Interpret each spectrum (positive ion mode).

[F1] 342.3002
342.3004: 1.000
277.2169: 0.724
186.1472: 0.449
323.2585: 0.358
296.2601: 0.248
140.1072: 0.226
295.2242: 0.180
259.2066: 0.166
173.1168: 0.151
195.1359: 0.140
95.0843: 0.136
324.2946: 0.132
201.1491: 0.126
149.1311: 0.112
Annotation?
Tentative composition C20H40NO3+. RT = 386 s

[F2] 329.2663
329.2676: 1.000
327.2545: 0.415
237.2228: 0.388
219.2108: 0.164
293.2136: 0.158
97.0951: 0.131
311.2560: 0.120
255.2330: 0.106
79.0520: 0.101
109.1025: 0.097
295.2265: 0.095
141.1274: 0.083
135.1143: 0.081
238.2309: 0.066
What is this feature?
No confident match or formula. RT = 420 s

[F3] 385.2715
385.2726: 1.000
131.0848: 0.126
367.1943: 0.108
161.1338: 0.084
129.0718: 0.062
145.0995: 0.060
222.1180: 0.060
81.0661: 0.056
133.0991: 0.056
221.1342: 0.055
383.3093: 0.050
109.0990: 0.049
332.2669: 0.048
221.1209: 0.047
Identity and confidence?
Tentative composition C25H37O3+. A better scan would help confirm this. RT = 540 s

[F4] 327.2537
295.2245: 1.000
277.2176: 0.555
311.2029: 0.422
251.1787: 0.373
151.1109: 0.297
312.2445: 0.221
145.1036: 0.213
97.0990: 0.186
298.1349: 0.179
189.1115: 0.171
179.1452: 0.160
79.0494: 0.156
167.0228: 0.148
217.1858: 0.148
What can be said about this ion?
Tentative composition C19H35O4+. Much of the strong signal is not assigned to this ion. RT = 374 s

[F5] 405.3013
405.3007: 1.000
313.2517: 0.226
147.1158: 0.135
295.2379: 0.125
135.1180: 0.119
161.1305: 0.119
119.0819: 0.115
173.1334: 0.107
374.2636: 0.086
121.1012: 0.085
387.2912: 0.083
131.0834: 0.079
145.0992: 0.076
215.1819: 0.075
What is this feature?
A weak lead: MG 22:5, C25H40O4, [M+H]+. RT = 557 s

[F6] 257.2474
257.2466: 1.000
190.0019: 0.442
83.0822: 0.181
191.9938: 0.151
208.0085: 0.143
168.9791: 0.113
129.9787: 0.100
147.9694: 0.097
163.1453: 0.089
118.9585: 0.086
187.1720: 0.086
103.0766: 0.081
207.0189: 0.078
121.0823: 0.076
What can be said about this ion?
Tentative composition C16H33O2+. RT = 581 s

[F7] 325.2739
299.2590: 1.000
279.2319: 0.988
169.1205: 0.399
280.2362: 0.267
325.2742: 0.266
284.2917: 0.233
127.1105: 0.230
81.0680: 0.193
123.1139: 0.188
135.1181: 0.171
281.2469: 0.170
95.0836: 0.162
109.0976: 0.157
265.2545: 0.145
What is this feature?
Tentative composition C20H37O3+. RT = 632 s

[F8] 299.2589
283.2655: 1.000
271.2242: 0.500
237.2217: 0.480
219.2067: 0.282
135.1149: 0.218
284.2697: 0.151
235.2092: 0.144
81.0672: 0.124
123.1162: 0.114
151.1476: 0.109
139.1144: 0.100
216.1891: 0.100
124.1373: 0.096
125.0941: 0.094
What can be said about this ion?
Tentative composition C18H35O3+. RT = 575 s

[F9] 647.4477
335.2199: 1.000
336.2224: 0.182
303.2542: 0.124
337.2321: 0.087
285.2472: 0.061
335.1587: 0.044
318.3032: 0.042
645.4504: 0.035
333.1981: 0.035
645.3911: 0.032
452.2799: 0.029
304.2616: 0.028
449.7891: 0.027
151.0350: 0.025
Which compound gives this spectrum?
Tentative composition C36H64NaO8+. (p = 0.80). RT = 407 s.
Assigned peaks: m/z 335.2199 C20H31O4+; m/z 337.2321 C18H34NaO4+

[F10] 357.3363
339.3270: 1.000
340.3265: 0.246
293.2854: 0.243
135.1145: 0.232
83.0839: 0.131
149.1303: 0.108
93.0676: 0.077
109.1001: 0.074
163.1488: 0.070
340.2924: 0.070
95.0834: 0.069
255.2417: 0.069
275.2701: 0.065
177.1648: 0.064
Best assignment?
Ion formula C22H45O3+; adduct and structure open. A better scan would help confirm this. RT = 676 s

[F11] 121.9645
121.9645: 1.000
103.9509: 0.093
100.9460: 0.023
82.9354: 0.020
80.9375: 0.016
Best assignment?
Likely inorganic or metal-containing ion. (p = 0.80). RT = 689 s

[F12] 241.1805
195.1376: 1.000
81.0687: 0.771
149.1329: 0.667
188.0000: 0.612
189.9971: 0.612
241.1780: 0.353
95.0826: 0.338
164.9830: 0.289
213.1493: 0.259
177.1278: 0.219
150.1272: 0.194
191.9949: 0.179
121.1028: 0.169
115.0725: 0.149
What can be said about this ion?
Tentative composition C14H25O3+. Much of the strong signal is not assigned to this ion. RT = 515 s

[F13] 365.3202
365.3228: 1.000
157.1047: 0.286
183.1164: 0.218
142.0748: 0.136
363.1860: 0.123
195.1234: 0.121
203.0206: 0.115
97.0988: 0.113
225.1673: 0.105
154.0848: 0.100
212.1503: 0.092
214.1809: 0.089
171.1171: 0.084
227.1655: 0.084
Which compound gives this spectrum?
Unknown. RT = 708 s

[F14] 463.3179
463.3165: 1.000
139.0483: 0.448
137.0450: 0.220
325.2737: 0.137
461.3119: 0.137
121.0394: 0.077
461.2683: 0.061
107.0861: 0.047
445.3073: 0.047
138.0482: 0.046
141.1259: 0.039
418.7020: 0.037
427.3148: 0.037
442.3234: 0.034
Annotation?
Ion formula C24H48O6P+; adduct and structure open. Another ion of the same compound would help confirm this. RT = 437 s

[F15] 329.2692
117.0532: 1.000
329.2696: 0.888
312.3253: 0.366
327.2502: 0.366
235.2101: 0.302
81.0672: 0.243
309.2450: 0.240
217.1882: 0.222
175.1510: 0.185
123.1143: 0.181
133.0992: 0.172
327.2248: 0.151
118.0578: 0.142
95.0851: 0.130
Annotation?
Small ions: 117.0532 C5H9O3+, 95.0851 C7H11+. RT = 490 s

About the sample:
Species: Mus musculus
Acquired on: maXis
Preparation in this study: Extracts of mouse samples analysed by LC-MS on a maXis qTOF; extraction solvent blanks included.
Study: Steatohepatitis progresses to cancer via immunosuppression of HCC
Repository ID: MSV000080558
